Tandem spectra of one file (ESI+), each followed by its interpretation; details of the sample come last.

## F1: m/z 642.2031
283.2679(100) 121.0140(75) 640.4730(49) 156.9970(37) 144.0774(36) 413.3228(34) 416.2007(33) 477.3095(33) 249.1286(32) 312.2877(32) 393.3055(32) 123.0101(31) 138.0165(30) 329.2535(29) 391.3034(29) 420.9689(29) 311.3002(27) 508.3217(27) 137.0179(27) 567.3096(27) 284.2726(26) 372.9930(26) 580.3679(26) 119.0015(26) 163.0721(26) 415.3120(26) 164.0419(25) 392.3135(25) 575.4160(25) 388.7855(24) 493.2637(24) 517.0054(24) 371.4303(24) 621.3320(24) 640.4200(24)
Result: Ion formula probably C28H36NO16+. A better scan would help confirm this. Retention 475 s.

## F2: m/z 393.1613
149.0234(100)[C8H5O3+] 148.9945(9) 123.1602(8) 177.2309(8) 198.9994(8) 281.1755(8)[C16H25O4+] 192.0260(8) 200.8683(7) 121.0293(7)[C7H5O2+] 150.0285(7) 151.0275(7) 140.9932(6)[C4HN2O4+] 103.8565(6) 319.1375(6) 223.1008(5) 364.1440(5)[C18H22NO7+ loss of CH3N] 149.0928(4)[C5H13N2O3+] 282.1776(4) 132.1742(4) 151.9044(4) 123.9456(2)
Result: Ion formula probably C19H25N2O7+. A better scan would help confirm this. (p = 0.68). Retention 485 s.
Structure candidates for C19H24N2O7 [M+H]+, most likely first: O=C(OCCN1CCOCC1)C1CC(O)CN1C(=O)c1ccc2c(c1)OCO2: 0.29 | other: 0.71

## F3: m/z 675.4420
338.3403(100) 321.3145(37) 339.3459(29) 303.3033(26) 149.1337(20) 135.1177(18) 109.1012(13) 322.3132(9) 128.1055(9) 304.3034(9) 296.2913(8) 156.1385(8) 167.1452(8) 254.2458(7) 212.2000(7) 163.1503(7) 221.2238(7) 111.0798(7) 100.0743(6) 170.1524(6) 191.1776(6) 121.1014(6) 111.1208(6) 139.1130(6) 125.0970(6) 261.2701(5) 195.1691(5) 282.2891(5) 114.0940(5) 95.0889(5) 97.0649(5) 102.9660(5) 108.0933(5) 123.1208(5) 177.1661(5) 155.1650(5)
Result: Small ions: 167.1452 C11H19O+, 163.1503 C12H19+, 149.1337 C11H17+. Retention 496 s.

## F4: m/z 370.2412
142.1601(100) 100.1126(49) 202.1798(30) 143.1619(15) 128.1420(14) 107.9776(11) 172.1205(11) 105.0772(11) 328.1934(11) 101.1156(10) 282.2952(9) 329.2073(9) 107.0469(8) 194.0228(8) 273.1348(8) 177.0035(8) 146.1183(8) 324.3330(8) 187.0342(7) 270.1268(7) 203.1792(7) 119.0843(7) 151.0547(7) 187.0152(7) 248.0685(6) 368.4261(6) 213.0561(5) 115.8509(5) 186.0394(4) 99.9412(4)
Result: Losses from the precursor: C3H6 to 328.1934. Small ions: 142.1601 C9H20N+, 128.1420 C8H18N+, 100.1126 C6H14N+. Retention 367 s.

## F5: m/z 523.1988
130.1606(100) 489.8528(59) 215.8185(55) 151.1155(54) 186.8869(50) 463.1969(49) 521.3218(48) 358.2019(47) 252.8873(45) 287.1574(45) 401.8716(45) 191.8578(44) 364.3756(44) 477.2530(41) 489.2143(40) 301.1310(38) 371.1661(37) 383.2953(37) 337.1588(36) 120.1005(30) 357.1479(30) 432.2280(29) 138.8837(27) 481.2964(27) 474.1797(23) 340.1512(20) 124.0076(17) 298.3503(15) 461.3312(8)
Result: Losses from the precursor: H2S to 489.2143. Small ions: 130.1606 C8H20N+, 120.1005 C5H14NO2+. Retention 485 s.

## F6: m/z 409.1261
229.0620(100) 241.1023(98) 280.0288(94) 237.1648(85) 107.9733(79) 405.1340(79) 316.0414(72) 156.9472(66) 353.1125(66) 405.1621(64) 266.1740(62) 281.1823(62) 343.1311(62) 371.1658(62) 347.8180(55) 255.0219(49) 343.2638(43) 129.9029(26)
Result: Composition C21H22NaO7+; not identified further. A better scan would help confirm this. Much of the strong signal is not assigned to this ion. Retention 343 s.

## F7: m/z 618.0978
333.0683(100) 315.0576(86) 335.0655(52) 521.2235(46) 523.2205(34) 299.0246(32) 522.2252(27) 317.0537(23) 318.0428(18) 300.0331(16) 336.0724(14) 524.2106(13) 334.0737(12) 615.4587(11) 289.1107(11) 316.0597(11) 615.5508(10) 309.3257(10) 301.0301(10) 302.0406(10) 275.0063(9) 289.1513(9) 330.1252(9) 233.0614(8) 240.9557(8) 271.0800(8) 300.1101(8) 552.3925(8) 247.9902(8) 310.1221(8) 219.0912(8) 219.1326(8)[C9H19N2O4+] 158.9661(8) 186.9472(8) 237.1020(8) 253.0636(8)
Result: Ion formula probably C29H27Cl3N3O6+. A better scan would help confirm this. (p = 0.73). Retention 539 s.
Structure candidates for C29H26Cl3N3O6 [M+H]+, most likely first: CC(C)(O)c1onc(-c2c(Cl)cccc2Cl)c1COc1ccc(C2(O)CCN(c3ccc(C(=O)O)cn3)C2)c(Cl)c1: 0.13 | CC(C)(O)c1onc(-c2cccc(Cl)c2Cl)c1COc1ccc(C2(O)CCN(c3ccc(C(=O)O)cn3)C2)c(Cl)c1: 0.11 | other: 0.76

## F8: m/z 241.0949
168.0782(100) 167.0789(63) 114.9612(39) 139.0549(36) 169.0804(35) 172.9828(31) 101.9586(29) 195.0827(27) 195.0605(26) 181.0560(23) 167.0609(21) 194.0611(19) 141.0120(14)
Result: Composition C14H13N2O2+; not identified further. A better scan would help confirm this. Much of the strong signal is not assigned to this ion. Retention 332 s.

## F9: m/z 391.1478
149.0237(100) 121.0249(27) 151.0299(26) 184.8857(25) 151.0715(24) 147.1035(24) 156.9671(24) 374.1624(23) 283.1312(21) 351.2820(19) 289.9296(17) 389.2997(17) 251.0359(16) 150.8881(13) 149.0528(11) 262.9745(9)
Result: Ranked ion formulas (unconfirmed): C15H29NaO8P+, score 0.13. Retention 488 s.

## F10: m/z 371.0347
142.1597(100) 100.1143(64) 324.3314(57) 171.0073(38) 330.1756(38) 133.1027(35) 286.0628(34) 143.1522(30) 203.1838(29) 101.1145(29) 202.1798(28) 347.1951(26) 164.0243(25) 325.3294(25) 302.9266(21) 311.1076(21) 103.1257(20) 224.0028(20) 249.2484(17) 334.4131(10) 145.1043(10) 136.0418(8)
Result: Small ions: 142.1597 C9H20N+, 100.1143 C6H14N+. Retention 369 s.

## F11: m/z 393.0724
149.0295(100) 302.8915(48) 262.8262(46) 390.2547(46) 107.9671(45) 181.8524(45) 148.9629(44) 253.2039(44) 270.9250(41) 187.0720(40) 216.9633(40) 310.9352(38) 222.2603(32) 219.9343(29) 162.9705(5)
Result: Ion formula probably C20H14ClN4O3+. A better scan would help confirm this. Much of the strong signal is not assigned to this ion. Retention 204 s.

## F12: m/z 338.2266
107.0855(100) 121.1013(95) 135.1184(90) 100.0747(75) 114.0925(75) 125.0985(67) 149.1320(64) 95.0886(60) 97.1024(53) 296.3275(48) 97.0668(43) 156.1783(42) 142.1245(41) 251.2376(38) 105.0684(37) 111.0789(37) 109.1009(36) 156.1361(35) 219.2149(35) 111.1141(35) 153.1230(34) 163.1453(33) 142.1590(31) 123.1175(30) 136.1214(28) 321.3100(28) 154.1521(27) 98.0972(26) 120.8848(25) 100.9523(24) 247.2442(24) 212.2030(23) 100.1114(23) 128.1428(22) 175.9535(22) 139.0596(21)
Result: Small ions: 142.1590 C9H20N+, 135.1184 C10H15+, 128.1428 C8H18N+, 100.1114 C6H14N+, 98.0972 C6H12N+, 97.1024 C7H13+, 97.0668 C6H9O+. Retention 497 s.

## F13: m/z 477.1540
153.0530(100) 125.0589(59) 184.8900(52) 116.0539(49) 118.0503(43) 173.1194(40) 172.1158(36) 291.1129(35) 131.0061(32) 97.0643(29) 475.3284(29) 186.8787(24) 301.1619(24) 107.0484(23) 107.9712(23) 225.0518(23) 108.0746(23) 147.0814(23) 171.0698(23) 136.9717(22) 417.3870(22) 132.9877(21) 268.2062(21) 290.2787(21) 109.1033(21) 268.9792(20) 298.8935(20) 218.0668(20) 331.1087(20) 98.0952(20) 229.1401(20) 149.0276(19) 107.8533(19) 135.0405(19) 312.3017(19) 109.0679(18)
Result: Losses from the precursor: C12H20O10 to 153.0530. Small ions: 109.1033 C8H13+, 98.0952 C6H12N+. Retention 482 s.

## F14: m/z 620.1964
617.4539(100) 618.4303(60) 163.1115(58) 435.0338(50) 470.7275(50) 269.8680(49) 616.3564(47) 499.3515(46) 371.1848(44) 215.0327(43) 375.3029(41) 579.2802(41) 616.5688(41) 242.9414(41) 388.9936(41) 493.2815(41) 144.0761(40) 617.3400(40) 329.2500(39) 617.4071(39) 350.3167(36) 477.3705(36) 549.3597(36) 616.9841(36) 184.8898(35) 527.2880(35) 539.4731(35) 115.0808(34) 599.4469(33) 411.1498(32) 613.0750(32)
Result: Ion formula probably C27H35NNaO14+. This ion alone may not settle the call. Retention 477 s.

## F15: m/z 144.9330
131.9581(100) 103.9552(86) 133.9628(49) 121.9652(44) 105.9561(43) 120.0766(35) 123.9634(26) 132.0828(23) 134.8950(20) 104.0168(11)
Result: Likely inorganic or metal-containing ion. (p = 0.80). Retention 533 s.

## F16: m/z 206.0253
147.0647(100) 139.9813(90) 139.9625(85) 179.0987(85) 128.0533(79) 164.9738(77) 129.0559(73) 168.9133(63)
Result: Ion formula probably C10H8NO2S+. A better scan would help confirm this. Retention 283 s.

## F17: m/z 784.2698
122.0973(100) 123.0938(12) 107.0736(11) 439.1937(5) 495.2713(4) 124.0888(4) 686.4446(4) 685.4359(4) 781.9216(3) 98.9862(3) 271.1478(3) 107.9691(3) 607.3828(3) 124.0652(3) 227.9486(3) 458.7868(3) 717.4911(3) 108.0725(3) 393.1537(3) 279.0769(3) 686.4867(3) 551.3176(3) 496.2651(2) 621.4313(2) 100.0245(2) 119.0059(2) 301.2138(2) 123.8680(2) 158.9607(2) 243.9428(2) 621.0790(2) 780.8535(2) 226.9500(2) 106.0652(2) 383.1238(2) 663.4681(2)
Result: Small ions: 123.0938 C7H11N2+, 122.0973 C8H12N+. Retention 511 s.

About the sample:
Instrument: maXis
Sample metadata: run type: standard; material: natural product library compound MLS001140850; method: Bruker maXis qTOF, positive ESI, C18 reversed phase LC-MS/MS
Project: NIH Natural Products Library
